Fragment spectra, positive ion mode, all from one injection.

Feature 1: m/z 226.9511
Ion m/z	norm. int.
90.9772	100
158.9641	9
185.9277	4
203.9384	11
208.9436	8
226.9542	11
Likely inorganic or metal-containing ion. Observed at 181 s.

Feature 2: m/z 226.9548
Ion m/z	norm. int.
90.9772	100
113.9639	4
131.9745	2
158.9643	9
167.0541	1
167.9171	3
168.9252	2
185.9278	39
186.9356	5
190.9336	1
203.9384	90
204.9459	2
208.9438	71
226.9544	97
Likely inorganic or metal-containing ion. Observed at 36 s.

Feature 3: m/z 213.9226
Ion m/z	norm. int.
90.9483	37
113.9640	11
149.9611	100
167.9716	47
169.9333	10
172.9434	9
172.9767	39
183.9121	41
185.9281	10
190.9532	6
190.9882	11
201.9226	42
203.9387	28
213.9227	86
Likely inorganic or metal-containing ion. Observed at 36 s.

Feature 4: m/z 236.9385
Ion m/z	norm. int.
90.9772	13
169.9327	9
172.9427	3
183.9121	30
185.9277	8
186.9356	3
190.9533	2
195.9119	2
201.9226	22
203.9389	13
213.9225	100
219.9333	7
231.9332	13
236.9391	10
Likely inorganic or metal-containing ion. Observed at 107 s.

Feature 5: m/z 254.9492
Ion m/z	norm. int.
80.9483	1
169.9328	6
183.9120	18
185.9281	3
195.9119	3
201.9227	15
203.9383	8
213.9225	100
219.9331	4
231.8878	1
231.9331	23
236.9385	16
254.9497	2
Likely inorganic or metal-containing ion. Observed at 71 s.

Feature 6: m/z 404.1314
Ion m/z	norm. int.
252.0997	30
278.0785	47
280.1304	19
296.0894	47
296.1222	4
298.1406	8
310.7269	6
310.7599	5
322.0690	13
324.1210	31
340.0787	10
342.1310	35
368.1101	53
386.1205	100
Ion C18H23NNaO8+, likely [M+Na]+ of C18H23NO8; structure open. Another ion of the same compound would help confirm this. Observed at 230 s.
Peak assignments: 252.0997 C14H15NNaO2+ (loss of C4H8O6); 280.1304 C16H19NNaO2+ (loss of C2H4O6); 296.0894 C15H15NNaO4+ (loss of C3H8O4); 324.1210 C17H19NNaO4+ (loss of CH4O4); 342.1310 C17H21NNaO5+ (loss of CH2O3)

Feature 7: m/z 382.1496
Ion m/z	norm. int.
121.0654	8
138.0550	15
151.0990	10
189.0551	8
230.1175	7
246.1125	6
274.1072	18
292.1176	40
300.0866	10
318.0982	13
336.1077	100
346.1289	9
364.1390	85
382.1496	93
Ion C18H24NO8+, likely [M+H]+ of C18H23NO8; structure open. Observed at 233 s.
Peak assignments: 121.0654 C8H9O+; 138.0550 C7H8NO2+; 151.0990 C9H13NO+•; 189.0551 C11H9O3+ (loss of C7H15NO5); 230.1175 C14H16NO2+ (loss of C4H8O6); 246.1125 C14H16NO3+ (loss of C4H8O5); 274.1072 C15H16NO4+ (loss of C3H8O4); 292.1176 C15H18NO5+ (loss of C3H6O3); 300.0866 C16H14NO5+ (loss of C2H10O3); 318.0982 C16H16NO6+ (loss of C2H8O2); 336.1077 C16H18NO7+ (loss of C2H6O); 346.1289 C18H20NO6+ (loss of 2 H2O); 364.1390 C18H22NO7+ (loss of H2O); 382.1496 C18H24NO8+ (precursor)

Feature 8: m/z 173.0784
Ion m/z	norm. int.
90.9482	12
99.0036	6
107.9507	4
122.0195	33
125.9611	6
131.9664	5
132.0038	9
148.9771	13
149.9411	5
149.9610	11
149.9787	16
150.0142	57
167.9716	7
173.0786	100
Ion formula probably C6H14NaO4+. This spectrum alone may not be enough to confirm it. Much of the strong signal is not assigned to this ion. Observed at 112 s.

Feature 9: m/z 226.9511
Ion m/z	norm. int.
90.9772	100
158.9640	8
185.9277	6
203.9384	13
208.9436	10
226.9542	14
Likely inorganic or metal-containing ion. Observed at 144 s.

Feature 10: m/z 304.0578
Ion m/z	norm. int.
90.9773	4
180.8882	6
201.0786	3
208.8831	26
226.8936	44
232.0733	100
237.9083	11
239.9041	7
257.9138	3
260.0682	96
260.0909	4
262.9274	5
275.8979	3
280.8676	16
Ion C16H11NNaO4+, likely [M+Na]+ of C16H11NO4; structure open. Another ion of the same compound would help confirm this. Observed at 124 s.
Peak assignments: 232.0733 C14H11NNaO+ (loss of C2O3); 260.0682 C15H11NNaO2+ (loss of CO2)

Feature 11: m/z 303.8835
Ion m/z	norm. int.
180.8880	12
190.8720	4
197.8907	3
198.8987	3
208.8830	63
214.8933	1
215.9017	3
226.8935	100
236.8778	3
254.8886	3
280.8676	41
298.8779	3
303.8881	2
Likely inorganic or metal-containing ion. Observed at 34 s.

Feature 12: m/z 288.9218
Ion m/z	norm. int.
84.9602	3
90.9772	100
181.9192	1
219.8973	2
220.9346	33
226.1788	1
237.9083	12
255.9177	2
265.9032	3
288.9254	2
Likely inorganic or metal-containing ion. Observed at 139 s.

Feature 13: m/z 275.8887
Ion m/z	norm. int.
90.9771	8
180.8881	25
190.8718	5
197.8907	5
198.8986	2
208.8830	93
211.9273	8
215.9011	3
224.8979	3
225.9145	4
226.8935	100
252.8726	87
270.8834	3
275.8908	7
Likely inorganic or metal-containing ion. Observed at 36 s.

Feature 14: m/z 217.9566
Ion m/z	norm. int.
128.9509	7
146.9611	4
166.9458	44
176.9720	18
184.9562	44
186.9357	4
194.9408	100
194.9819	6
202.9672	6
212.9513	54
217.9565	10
Likely inorganic or metal-containing ion. Observed at 115 s.

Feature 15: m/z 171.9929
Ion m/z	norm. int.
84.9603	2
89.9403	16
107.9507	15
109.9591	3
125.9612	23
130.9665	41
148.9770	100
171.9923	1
Likely inorganic or metal-containing ion. Observed at 75 s.

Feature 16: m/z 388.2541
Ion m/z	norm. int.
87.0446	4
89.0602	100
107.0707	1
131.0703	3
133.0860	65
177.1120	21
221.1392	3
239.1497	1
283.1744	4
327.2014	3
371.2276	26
[M+NH4]+ of C16H34O9; best candidate, uncertain: Octaethylene glycol, OCCOCCOCCOCCOCCOCCOCCOCCO. Observed at 279 s.
Peak assignments: 89.0602 C4H9O2+; 133.0860 C6H13O3+; 177.1120 C8H17O4+; 371.2276 C16H35O9+ (loss of NH3)
Chance of each structure for C16H34O9 [M+NH4]+: Octaethylene glycol, OCCOCCOCCOCCOCCOCCOCCOCCO, p=0.68; not listed, p=0.32

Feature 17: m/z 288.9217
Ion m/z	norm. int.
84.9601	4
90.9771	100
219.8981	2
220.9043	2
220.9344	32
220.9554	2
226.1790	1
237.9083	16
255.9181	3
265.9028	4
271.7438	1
Likely inorganic or metal-containing ion. Observed at 100 s.

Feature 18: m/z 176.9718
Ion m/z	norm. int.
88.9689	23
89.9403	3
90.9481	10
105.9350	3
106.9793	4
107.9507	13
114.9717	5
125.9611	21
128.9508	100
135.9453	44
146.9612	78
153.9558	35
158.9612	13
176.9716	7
Likely inorganic or metal-containing ion. Observed at 41 s.

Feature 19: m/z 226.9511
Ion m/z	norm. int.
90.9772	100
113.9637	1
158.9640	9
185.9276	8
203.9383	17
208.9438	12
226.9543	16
Likely inorganic or metal-containing ion. Observed at 103 s.

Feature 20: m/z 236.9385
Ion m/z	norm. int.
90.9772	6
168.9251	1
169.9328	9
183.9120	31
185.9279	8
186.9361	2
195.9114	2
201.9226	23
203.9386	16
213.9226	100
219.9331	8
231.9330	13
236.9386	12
Likely inorganic or metal-containing ion. Observed at 35 s.

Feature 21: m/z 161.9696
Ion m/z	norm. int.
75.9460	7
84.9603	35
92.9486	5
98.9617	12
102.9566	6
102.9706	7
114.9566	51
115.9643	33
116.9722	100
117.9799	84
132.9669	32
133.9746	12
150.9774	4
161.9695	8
Likely inorganic or metal-containing ion. Observed at 66 s.

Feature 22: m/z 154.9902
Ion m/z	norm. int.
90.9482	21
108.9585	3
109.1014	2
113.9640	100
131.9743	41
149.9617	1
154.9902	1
Likely inorganic or metal-containing ion. Observed at 37 s.

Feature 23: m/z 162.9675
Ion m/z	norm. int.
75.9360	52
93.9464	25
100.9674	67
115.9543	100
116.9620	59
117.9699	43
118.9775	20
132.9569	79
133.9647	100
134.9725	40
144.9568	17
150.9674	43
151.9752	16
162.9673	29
Likely inorganic or metal-containing ion. Observed at 64 s.

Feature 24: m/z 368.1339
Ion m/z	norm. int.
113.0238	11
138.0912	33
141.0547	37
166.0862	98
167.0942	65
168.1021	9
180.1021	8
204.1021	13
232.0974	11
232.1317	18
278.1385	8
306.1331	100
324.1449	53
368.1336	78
Ion formula probably C17H22NO8+. Observed at 204 s.
Peak assignments: 113.0238 C5H5O3+; 138.0912 C8H12NO+; 141.0547 C7H9O3+; 166.0862 C9H12NO2+; 167.0942 C9H13NO2+•; 168.1021 C9H14NO2+; 180.1021 C10H14NO2+ (loss of C7H8O6); 204.1021 C12H14NO2+ (loss of C5H8O6); 232.0974 C13H14NO3+ (loss of C4H8O5); 278.1385 C15H20NO4+ (loss of C2H2O4); 324.1449 C16H22NO6+ (loss of CO2); 368.1336 C17H22NO8+ (precursor)

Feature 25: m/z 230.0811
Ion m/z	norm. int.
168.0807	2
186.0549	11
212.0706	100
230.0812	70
Ion C13H12NO3+, likely [M+H]+ of C13H11NO3; structure open. Observed at 231 s.
Peak assignments: 186.0549 C11H8NO2+ (loss of C2H4O); 212.0706 C13H10NO2+ (loss of H2O); 230.0812 C13H12NO3+ (precursor)

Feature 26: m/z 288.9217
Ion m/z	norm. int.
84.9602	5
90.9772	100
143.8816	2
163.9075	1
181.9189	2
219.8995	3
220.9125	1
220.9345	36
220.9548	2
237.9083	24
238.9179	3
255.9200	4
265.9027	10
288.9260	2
Likely inorganic or metal-containing ion. Observed at 47 s.

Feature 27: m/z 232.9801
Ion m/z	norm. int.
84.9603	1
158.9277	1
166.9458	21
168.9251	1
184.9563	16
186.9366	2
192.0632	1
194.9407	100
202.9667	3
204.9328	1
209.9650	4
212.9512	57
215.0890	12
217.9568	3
Likely inorganic or metal-containing ion. Observed at 115 s.

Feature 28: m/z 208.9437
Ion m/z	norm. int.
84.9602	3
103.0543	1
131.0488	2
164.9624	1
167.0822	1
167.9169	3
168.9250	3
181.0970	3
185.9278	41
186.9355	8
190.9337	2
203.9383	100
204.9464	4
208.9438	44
Likely inorganic or metal-containing ion. Observed at 35 s.

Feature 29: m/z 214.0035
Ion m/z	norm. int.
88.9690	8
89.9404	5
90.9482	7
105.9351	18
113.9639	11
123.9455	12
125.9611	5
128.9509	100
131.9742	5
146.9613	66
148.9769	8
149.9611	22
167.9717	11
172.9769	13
Likely inorganic or metal-containing ion. Observed at 86 s.

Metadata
Mass spectrometer: Q Exactive
Preparation in this study: PPL solid-phase extracts of seawater, native spray infusion with iron addition, Q Exactive mass spectrometer.
Run type: pooled QC
Method: native spray with iron addition, Q Exactive
Dataset: CCE 2017 Functional Metabolomics (Native Spray - Iron Addition)
Keywords: DOM, Ocean, Siderophores
